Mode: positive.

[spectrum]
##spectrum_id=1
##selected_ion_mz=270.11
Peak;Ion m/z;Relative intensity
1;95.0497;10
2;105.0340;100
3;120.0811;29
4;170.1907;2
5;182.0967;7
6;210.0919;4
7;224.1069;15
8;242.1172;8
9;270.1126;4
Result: Low-mass fragments fit 120.0811 C8H10N+, 95.0497 C6H7O+. Commonly read as 120.0811 (phenylalanine immonium), though other structures fit. It comes off at 3.0 min.

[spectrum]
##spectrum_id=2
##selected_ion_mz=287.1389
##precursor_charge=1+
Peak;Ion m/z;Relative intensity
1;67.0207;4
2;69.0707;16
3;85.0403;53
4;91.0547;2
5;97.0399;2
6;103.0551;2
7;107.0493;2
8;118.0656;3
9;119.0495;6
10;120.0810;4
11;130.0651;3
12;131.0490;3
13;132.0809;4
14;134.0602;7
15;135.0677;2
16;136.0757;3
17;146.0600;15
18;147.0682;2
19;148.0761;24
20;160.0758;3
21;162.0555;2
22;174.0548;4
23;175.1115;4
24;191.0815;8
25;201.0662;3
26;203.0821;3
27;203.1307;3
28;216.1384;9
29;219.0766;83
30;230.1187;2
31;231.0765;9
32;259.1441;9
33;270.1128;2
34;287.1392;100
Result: Low-mass fragments fit 146.0600 C9H8NO+. It comes off at 3.1 min.

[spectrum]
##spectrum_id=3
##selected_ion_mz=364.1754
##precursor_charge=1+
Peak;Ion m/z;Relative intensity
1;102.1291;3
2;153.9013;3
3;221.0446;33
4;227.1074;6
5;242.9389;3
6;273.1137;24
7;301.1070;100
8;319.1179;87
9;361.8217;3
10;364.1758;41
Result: Not annotated. It comes off at 3.1 min.

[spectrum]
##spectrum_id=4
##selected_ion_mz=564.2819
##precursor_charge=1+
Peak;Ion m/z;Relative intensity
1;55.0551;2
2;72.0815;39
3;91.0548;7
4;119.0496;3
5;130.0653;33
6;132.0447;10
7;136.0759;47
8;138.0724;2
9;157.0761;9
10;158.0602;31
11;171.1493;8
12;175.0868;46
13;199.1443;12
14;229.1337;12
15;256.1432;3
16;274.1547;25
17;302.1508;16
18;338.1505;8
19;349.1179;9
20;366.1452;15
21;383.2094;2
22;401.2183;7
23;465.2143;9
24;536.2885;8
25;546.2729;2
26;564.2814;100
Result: Low-mass fragments fit 171.1493 C9H19N2O+, 157.0761 C10H9N2+, 136.0759 C8H10NO+, 130.0653 C9H8N+, 91.0548 C7H7+. Commonly read as 136.0759 (tyrosine immonium), 130.0653 (indole methylene), though other structures fit. It comes off at 3.3 min.

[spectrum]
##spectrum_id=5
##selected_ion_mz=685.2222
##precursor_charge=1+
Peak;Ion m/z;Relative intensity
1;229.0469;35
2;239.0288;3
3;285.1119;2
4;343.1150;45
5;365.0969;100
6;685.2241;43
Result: Not annotated. It comes off at 3.4 min.

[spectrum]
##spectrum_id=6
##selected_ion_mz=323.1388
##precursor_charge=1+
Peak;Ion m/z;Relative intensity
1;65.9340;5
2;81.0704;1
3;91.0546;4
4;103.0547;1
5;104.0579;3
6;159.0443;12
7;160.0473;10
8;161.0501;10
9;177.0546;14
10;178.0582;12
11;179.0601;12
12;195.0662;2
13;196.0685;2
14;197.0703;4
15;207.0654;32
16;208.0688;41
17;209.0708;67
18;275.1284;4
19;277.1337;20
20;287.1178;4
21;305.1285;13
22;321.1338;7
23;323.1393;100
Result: Low-mass fragments fit 91.0546 C7H7+. It comes off at 3.4 min.

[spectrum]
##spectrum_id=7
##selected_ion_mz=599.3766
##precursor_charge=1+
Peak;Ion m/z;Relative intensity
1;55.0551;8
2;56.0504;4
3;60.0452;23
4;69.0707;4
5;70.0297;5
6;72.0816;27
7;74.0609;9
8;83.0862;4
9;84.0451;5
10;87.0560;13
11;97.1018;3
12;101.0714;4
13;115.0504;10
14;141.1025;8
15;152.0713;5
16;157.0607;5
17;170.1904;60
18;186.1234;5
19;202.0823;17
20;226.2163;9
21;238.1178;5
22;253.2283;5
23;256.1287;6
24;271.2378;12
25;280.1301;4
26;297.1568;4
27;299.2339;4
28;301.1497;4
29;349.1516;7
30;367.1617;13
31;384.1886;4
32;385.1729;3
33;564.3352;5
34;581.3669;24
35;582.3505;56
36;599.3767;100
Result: Low-mass fragments fit 170.1904 C11H24N+, 157.0607 C6H9N2O3+, 152.0713 C8H10NO2+, 141.1025 C7H13N2O+, 115.0504 C4H7N2O2+, 101.0714 C4H9N2O+, 97.1018 C7H13+. It comes off at 3.7 min.

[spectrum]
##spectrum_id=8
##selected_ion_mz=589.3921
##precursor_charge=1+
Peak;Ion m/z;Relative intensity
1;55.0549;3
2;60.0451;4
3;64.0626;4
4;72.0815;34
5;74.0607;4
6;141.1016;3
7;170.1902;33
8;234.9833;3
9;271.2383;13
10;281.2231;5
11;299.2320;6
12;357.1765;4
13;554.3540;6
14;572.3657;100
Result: Low-mass fragments fit 170.1902 C11H24N+. It comes off at 3.8 min.

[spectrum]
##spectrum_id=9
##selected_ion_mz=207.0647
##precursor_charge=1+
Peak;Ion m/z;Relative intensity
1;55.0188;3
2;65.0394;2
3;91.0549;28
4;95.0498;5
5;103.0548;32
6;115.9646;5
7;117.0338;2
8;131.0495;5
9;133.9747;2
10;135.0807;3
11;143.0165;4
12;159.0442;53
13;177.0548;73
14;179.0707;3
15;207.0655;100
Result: Low-mass fragments fit 103.0548 C8H7+. It comes off at 3.9 min.

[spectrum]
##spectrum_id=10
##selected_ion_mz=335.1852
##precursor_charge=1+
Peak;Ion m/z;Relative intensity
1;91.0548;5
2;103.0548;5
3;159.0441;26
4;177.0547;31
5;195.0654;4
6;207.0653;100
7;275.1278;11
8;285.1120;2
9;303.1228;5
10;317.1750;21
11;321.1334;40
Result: Low-mass fragments fit 91.0548 C7H7+. It comes off at 3.9 min.

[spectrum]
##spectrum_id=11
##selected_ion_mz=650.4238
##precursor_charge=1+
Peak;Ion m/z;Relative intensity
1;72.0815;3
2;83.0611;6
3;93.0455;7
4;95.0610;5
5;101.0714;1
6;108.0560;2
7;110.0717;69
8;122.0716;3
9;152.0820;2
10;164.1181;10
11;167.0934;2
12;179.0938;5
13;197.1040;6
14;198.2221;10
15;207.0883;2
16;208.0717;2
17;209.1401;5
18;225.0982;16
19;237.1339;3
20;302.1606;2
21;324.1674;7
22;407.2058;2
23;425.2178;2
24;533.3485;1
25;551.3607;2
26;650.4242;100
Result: Low-mass fragments fit 164.1181 C9H14N3+, 110.0717 C5H8N3+, 95.0610 C5H7N2+. Commonly read as 110.0717 (histidine immonium), though other structures fit. It comes off at 3.9 min.

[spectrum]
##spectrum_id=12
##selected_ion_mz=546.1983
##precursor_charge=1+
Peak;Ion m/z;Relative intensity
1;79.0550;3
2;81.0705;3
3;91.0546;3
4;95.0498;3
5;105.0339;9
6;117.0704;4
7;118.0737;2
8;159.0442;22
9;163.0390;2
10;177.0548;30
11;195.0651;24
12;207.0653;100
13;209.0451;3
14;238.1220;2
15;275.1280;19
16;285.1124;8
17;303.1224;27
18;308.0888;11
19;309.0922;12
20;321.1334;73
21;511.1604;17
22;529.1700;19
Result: No confident match or formula. It comes off at 3.9 min.

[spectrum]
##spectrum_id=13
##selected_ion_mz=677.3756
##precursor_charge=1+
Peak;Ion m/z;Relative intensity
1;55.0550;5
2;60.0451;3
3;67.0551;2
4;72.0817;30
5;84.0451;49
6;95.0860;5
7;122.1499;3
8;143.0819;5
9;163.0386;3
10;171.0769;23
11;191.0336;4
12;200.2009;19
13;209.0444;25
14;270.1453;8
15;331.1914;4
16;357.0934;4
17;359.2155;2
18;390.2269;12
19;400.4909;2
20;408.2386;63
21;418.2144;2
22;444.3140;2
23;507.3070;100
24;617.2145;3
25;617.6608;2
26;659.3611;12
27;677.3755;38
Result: Low-mass fragments fit 171.0769 C7H11N2O3+, 95.0860 C7H11+. It comes off at 4.0 min.

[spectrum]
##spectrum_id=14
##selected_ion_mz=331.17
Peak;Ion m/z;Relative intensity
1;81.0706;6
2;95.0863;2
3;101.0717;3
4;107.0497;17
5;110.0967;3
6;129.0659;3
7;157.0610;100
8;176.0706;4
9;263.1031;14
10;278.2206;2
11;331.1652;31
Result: Low-mass fragments fit 157.0610 C6H9N2O3+, 107.0497 C7H7O+. It comes off at 4.1 min.

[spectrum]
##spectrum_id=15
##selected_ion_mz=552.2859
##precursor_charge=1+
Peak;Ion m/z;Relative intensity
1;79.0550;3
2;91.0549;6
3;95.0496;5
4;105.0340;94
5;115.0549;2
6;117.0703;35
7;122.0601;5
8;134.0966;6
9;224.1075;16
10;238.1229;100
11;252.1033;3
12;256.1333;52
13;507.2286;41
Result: Low-mass fragments fit 134.0966 C9H12N+, 122.0601 C7H8NO+, 117.0703 C9H9+, 95.0496 C6H7O+, 91.0549 C7H7+. It comes off at 4.5 min.

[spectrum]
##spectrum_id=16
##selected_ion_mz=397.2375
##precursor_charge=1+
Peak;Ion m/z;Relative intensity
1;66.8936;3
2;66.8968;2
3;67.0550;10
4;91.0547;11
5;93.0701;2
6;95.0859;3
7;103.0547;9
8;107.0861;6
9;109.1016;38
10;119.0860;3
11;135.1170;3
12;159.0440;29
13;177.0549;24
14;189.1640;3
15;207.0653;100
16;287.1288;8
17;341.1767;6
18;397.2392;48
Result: Low-mass fragments fit 109.1016 C8H13+, 107.0861 C8H11+, 103.0547 C8H7+, 91.0547 C7H7+. It comes off at 4.8 min.

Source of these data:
Source: Penicillium brevicompactum
Instrument: Q Exactive Plus
Preparation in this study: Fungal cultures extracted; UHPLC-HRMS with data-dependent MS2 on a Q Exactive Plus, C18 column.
Method: UHPLC-HRMS ddMS2 C18 Q Exactive Plus
Dataset: environmental fungi dataset 01
Tags: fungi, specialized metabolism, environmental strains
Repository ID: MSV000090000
